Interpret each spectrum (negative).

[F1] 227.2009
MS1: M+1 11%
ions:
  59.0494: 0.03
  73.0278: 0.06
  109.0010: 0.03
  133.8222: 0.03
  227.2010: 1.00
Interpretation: Best ion formula, uncertain: C14H27O2-. This scan alone may not settle the call. Observed at 1540 s. Energy setting: 35.

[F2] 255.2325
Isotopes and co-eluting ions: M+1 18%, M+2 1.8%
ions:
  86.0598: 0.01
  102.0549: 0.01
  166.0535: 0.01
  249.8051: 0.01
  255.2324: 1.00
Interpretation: Best ion formula, uncertain: C16H31O2-. Observed at 1583 s. Energy setting: 35.

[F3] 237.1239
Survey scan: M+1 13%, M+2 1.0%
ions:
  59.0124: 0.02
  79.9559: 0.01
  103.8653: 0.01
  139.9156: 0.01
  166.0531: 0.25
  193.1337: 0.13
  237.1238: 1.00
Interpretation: Best ion formula, uncertain: C12H17N2O3-. This scan alone may not settle the call. Observed at 1533 s. Energy setting: 35.

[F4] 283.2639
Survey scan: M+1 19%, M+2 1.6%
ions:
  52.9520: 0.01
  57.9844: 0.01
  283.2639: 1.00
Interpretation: Best ion formula, uncertain: C18H35O2-. This scan alone may not settle the call. Observed at 1547 s. Energy setting: 35.

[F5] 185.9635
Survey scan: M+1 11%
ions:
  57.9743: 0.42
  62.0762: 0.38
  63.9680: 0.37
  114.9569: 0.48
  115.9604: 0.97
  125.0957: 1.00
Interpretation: Reads as inorganic or metal-containing ion. Observed at 1551 s. Energy setting: 35.

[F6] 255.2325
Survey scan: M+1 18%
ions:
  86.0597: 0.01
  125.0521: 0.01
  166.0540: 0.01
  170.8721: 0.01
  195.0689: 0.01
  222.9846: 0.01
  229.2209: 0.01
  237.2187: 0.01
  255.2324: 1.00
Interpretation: The ion is C16H31O2-. This scan alone may not settle the call. Observed at 1533 s. Energy setting: 35.

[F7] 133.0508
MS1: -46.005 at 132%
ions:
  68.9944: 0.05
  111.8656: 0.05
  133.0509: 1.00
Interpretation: The ion is C5H9O4-. This scan alone may not settle the call. Observed at 1568 s. Energy setting: 35.

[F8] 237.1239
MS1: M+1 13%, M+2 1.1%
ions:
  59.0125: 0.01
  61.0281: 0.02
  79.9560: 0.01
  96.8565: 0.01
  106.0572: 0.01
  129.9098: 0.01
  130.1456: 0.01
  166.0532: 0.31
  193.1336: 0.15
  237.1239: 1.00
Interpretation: Best ion formula, uncertain: C12H17N2O3-. This scan alone may not settle the call. Observed at 1583 s. Energy setting: 35.

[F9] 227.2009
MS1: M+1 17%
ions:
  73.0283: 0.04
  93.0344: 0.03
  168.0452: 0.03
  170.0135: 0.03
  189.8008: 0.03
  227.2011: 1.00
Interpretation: Best ion formula, uncertain: C14H27O2-. This scan alone may not settle the call. Observed at 1565 s. Energy setting: 35.

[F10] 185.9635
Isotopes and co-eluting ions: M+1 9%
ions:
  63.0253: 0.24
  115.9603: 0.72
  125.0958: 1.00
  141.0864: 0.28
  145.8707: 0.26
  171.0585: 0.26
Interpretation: Reads as inorganic or metal-containing ion. This scan alone may not settle the call. Observed at 1576 s. Energy setting: 35.

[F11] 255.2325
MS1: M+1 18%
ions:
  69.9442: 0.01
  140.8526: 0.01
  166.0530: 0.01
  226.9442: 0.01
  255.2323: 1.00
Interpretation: Best ion formula, uncertain: C16H31O2-. Observed at 1558 s. Energy setting: 35.

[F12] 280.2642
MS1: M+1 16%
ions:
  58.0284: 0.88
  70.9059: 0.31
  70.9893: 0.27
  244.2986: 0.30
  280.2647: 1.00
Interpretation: Best ion formula, uncertain: C18H34NO-. Observed at 1562 s. Energy setting: 35.

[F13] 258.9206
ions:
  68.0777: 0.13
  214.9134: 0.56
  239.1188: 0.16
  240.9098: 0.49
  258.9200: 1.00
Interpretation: Reads as inorganic or metal-containing ion. Observed at 1555 s. Energy setting: 35.

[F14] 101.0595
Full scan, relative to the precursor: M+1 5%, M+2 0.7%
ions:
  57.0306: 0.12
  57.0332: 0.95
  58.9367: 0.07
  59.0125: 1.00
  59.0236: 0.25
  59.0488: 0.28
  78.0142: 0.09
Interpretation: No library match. No formula scored well. Neutral losses: C2H2O to 59.0488, C3H6 to 59.0125. Observed at 1554 s. Energy setting: 35.

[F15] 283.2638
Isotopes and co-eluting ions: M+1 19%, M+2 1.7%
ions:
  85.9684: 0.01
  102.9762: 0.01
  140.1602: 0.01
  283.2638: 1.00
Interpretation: Best ion formula, uncertain: C18H35O2-. Observed at 1572 s. Energy setting: 35.

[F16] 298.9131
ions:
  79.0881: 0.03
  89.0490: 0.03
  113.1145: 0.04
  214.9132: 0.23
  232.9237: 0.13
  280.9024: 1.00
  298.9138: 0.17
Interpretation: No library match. Candidate ion formulas, none certain: C9H4BrN2O3S- 0.25. Neutral losses: H2O to 280.9024. Observed at 1537 s. Energy setting: 35.

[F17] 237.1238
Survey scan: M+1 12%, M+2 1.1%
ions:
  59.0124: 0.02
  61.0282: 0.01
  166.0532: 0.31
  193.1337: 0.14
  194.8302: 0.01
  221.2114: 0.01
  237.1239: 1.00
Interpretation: Best ion formula, uncertain: C12H17N2O3-. This scan alone may not settle the call. Observed at 1558 s. Energy setting: 35.

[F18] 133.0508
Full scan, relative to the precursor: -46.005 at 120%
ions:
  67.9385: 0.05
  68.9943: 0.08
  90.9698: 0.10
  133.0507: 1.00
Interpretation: Best ion formula, uncertain: C5H9O4-. Observed at 1544 s. Energy setting: 35.

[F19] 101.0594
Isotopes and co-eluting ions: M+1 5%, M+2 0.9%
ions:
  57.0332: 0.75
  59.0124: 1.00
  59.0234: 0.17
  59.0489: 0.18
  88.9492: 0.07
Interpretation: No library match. No formula scored well. Neutral losses: C2H2O to 59.0489, C3H6 to 59.0124. Observed at 1579 s. Energy setting: 35.

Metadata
Species: Mus musculus
Instrument: Thermo Q Exactive Orbitrap
Material: fetal heart
Genotype: Akita diabetic dam
Time: embryonic day 10
Health: diabetic pregnancy (hyperglycemic)
Treatment: 13C-glucose infusion of dam for 3 hours
Title: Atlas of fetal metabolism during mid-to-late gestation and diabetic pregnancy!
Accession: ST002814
